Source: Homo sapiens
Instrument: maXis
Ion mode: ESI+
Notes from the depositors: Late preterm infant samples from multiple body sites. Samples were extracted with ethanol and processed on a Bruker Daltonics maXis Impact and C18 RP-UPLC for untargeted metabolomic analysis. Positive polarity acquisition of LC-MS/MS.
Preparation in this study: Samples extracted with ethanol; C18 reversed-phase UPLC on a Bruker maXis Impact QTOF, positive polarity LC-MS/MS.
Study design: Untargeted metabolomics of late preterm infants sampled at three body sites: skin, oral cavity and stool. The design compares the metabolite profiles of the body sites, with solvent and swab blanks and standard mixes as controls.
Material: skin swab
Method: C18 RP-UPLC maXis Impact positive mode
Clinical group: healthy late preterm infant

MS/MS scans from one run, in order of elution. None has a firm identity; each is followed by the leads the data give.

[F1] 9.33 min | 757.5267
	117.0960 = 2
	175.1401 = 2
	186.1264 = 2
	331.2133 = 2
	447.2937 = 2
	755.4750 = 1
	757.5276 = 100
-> Best ion formula, uncertain: C42H75N2NaO6P+. This ion alone may not settle the call.

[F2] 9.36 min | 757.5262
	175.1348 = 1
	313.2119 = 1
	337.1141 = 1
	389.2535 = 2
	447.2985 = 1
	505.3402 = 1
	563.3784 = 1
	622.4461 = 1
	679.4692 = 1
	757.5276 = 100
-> Best ion formula, uncertain: C42H75N2NaO6P+. This ion alone may not settle the call.

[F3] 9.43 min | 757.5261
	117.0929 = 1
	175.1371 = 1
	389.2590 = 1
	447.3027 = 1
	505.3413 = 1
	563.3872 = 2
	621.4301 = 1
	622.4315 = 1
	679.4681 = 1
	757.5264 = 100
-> Best ion formula, uncertain: C42H75N2NaO6P+. This ion alone may not settle the call. (p = 0.86).
Peaks:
- 117.0929 = C6H13O2+
- 757.5264 = C42H75N2NaO6P+ (precursor)

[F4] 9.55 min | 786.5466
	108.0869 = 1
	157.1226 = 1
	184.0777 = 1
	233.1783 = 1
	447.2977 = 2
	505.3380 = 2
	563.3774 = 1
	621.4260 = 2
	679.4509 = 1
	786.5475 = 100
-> A weak lead: PC O-36:6, C44H78NO7P, [M+Na]+. This ion alone may not settle the call. (p = 0.64).
Peaks:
- 157.1226 = C9H17O2+
- 184.0777 = C12H10NO+
- 233.1783 = C12H25O4+
- 786.5475 = C44H78NNaO7P+ (precursor)

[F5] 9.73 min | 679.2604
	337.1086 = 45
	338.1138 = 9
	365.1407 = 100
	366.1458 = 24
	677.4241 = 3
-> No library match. Candidate ion formulas, none certain: C33H43O15+ (93% of fragment height).

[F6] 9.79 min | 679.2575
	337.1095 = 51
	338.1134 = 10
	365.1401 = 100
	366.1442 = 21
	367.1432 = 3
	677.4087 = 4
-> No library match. Candidate ion formulas, none certain: C31H44NaO15+ (93% of fragment height).

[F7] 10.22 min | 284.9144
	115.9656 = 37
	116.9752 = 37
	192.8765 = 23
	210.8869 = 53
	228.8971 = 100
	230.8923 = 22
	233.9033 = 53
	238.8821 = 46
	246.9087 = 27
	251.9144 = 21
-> Likely inorganic or metal-containing ion. (p = 0.80)

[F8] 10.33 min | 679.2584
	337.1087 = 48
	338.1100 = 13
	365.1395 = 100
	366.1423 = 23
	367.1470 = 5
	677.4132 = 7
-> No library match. Candidate ion formulas, none certain: C33H43O15+ (87% of fragment height); C31H44NaO15+ (87% of fragment height).

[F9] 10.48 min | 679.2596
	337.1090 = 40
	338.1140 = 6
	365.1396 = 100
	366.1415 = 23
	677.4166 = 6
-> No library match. Candidate ion formulas, none certain: C31H44NaO15+ (87% of fragment height).

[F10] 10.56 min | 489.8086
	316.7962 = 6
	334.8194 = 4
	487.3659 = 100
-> Likely inorganic or metal-containing ion. This scan alone may not settle the call. (p = 0.72)

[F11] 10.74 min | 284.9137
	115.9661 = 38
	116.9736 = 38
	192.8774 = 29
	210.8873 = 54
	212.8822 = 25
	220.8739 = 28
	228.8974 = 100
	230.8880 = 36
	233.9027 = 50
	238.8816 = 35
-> Likely inorganic or metal-containing ion. (p = 0.80)

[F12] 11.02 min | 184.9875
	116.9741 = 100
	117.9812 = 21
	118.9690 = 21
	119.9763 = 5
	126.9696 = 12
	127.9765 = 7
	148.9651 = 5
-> Likely inorganic or metal-containing ion. (p = 0.80)

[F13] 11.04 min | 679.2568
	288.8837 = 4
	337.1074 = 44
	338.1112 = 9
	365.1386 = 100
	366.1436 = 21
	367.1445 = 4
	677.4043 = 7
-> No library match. Candidate ion formulas, none certain: C33H43O15+ (85% of fragment height).

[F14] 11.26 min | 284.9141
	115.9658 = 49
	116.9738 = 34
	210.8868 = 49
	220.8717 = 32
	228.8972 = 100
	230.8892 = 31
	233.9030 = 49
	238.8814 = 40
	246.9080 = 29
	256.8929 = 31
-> Likely inorganic or metal-containing ion. (p = 0.80)

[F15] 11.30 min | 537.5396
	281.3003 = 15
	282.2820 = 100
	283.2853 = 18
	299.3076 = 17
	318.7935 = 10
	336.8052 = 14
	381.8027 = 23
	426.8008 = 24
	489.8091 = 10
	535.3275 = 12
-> Tentatively N-[2-(hexadecanoylamino)ethyl]hexadecanamide, CCCCCCCCCCCCCCCC(=O)NCCNC(=O)CCCCCCCCCCCCCCC or a related isomer (C34H68N2O2, [M+H]+). Likely class: Fatty Acyls. (p = 0.65).
Peaks:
- 281.3003 = C18H37N2+
- 282.2820 = C18H36NO+
- 299.3076 = C18H39N2O+
Candidates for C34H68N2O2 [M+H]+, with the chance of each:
- N-[2-(hexadecanoylamino)ethyl]hexadecanamide, CCCCCCCCCCCCCCCC(=O)NCCNC(=O)CCCCCCCCCCCCCCC: 0.65
- none of these: 0.35

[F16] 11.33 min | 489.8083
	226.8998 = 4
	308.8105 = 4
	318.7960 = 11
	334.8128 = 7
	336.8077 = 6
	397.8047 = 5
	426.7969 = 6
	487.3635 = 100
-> Likely inorganic or metal-containing ion. (p = 0.80)

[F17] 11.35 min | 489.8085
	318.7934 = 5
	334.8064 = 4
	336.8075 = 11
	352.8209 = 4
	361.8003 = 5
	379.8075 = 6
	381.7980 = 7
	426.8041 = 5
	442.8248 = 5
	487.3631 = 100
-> Likely inorganic or metal-containing ion. (p = 0.80)

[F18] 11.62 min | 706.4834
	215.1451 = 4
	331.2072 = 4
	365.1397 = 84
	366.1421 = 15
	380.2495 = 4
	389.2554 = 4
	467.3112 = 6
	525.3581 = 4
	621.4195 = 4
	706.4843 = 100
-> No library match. Candidate ion formulas, none certain: C40H69NO7P+ (92% of fragment height).

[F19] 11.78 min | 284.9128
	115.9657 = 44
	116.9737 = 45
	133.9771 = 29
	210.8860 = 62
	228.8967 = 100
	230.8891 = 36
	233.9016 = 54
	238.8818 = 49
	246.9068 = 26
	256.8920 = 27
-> Likely inorganic or metal-containing ion. (p = 0.80)

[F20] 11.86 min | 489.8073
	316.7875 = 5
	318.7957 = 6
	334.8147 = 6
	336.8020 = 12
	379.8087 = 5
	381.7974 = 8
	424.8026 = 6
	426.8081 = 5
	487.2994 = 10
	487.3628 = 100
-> Likely inorganic or metal-containing ion. (p = 0.80)

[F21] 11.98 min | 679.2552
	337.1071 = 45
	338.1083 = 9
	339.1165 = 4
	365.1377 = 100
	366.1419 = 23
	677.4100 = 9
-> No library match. Candidate ion formulas, none certain: C40H39O10+ (90% of fragment height).

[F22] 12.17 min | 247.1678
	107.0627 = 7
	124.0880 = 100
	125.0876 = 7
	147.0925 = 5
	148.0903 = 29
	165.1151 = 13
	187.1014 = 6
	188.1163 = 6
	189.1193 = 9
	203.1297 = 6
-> Best ion formula, uncertain: C12H19N6+. (p = 0.74).
Peaks:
- 107.0627 = C6H7N2+
- 124.0880 = C6H10N3+
- 147.0925 = C9H11N2+
- 165.1151 = C8H13N4+ (C4H6N2 lost)
- 203.1297 = C11H15N4+ (CH4N2 lost)

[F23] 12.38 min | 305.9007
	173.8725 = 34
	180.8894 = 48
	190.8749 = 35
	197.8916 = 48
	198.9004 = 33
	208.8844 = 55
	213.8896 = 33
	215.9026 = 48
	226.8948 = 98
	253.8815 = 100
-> Likely inorganic or metal-containing ion. (p = 0.80)

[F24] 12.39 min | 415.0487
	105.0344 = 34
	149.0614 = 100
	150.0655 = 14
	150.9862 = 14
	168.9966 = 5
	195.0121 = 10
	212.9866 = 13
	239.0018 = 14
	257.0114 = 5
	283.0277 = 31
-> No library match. Candidate ion formulas, none certain: C18H17ClN2NaO4S+ (100% of fragment height).

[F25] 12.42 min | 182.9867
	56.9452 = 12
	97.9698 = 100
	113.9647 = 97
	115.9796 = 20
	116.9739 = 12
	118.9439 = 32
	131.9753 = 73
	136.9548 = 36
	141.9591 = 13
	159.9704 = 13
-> Likely inorganic or metal-containing ion. (p = 0.80)

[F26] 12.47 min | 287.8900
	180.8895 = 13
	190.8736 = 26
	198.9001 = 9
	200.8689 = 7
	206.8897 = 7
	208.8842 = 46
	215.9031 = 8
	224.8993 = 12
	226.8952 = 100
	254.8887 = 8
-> Likely inorganic or metal-containing ion. (p = 0.80)

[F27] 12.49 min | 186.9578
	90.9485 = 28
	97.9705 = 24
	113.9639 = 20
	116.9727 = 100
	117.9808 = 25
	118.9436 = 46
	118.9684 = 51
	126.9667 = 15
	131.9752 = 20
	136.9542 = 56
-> Likely inorganic or metal-containing ion. (p = 0.80)
